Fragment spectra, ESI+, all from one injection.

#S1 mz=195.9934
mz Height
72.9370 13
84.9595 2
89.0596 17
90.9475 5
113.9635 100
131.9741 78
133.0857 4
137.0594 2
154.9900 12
Reads as inorganic or metal-containing ion. Confidence 0.80. tR 2.6 min.

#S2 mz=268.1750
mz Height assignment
57.0701 12 C4H9+
59.0494 25 C3H7O+
69.0701 11 C5H9+
71.0489 10 C4H7O+
71.0854 11 C5H11+
73.0285 42 C3H5O2+
81.0701 14 C6H9+
83.0857 10 C6H11+
85.0649 12 C5H9O+
89.0595 64 C4H9O2+
93.0697 12 C7H9+
95.0855 36 C7H11+
99.0441 32 C5H7O2+
107.0855 13 C8H11+
109.0650 12 C7H9O+
109.1013 14 C8H13+
121.1011 12 C9H13+
123.0802 10 C8H11O+
123.1165 12 C9H15+
125.0598 23 C7H9O2+
133.0853 21 C6H13O3+
135.0798 9 C9H11O+
191.1064 9
209.1164 12
216.8910 61
228.2326 26
234.9021 39
244.8851 100
Best ion formula, uncertain: C11H26NO6+. This spectrum alone may not be enough to confirm it. Confidence 0.68. tR 2.6 min.
Ranked candidates for C11H22O6 [M+NH4]+: 3-[2-[2-[2-(2-hydroxyethoxy)ethoxy]ethoxy]ethoxy]propanal, O=CCCOCCOCCOCCOCCO, p=9% | CCOCCOCCOCCOCCOC=O (in silico), p=6% | 2-[2-[2-[2-(oxiran-2-ylmethoxy)ethoxy]ethoxy]ethoxy]ethanol, OCCOCCOCCOCCOCC1CO1, p=4% | none of these, p=81%

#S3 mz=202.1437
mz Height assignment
55.0545 11 C4H7+
56.0497 3
58.0653 12 C3H8N+
67.0543 11 C5H7+
69.0699 3
79.0542 44 C6H7+
81.0698 16 C6H9+
82.0650 14 C5H8N+
83.0854 14 C6H11+
91.0542 3
93.0698 2
95.0855 3
96.0807 3
97.1011 12 C7H13+
105.0698 2
107.0854 32 C8H11+ (loss of C2H9NO3)
109.0646 3
119.0854 2
124.1119 100 C8H14N+ (loss of C2H6O3)
125.0958 4
125.1151 5
137.9867 10
138.9860 8
152.1069 4 C9H14NO+ (loss of CH6O2)
170.1174 14 C9H16NO2+ (loss of CH4O)
202.1442 2 C10H20NO3+ (precursor)
Ion C10H20NO3+, likely [M+H]+ of C10H19NO3; structure open. Confidence 0.84. tR 4.6 min.

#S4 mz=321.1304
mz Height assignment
57.0700 5 C4H9+
69.0956 5
71.0855 8 C5H11+
89.0594 28 C4H9O2+
97.0646 13 C6H9O+
119.0851 5 C9H11+
131.1092 6
245.7351 6
321.1310 100 C12H26KO7+ (precursor)
Best ion formula, uncertain: C12H26KO7+. This ion alone may not settle the call. Confidence 0.62. tR 4.9 min.

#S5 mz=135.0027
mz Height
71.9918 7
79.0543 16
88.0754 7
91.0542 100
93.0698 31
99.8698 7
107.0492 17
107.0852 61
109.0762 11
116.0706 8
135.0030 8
No confident formula. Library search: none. tR 4.9 min.

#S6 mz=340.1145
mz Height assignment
52.9927 5
81.0702 5 C6H9+
109.0646 5 C7H9O+
117.9672 5
138.1348 5
140.9579 6
308.0891 74 C16H15NNaO4+ (loss of CH4O)
340.1149 100 C17H19NNaO5+ (precursor)
Best ion formula, uncertain: C17H19NNaO5+. This ion alone may not settle the call. Confidence 0.68. tR 4.9 min.

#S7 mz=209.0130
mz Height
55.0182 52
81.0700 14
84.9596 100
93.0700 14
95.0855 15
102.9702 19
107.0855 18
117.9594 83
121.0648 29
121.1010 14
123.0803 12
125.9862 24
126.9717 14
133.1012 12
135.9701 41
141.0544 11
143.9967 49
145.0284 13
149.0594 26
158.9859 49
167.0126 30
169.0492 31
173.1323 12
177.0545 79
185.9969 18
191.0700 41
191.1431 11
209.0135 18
Small ions: 55.0182 C3H3O+. No confident formula. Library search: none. tR 7.9 min.

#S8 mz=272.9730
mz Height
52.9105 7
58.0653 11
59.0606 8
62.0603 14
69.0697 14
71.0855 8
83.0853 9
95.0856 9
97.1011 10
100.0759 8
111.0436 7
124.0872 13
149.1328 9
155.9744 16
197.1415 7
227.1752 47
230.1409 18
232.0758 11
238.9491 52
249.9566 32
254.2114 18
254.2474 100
Small ions: 71.0855 C5H11+, 69.0697 C5H9+, 62.0603 C2H8NO+, 59.0606 C2H7N2+, 58.0653 C3H8N+. No confident formula. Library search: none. tR 8.6 min.

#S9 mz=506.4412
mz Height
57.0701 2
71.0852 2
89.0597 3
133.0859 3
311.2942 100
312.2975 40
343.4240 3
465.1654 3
Best ion formula, uncertain: C28H60NO6+. Some main peaks are unassigned, so the spectrum may be mixed. tR 9.1 min.

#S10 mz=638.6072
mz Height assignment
57.0701 3
70.8964 4
83.0854 4
202.1440 2
283.2320 4
283.2627 100 C18H35O2+
283.2935 4
284.2660 16
311.2939 100 C20H39O2+
312.2973 15
318.9053 3
468.7370 3
583.9697 2
638.6109 28 C40H80NO4+ (precursor)
Best ion formula, uncertain: C40H80NO4+. Confidence 0.85. tR 9.9 min.

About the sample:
MS platform: Q Exactive
Study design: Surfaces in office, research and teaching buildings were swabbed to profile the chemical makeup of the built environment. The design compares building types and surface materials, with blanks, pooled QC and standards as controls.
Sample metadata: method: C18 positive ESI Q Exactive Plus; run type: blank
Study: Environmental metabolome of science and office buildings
Keywords: built environment
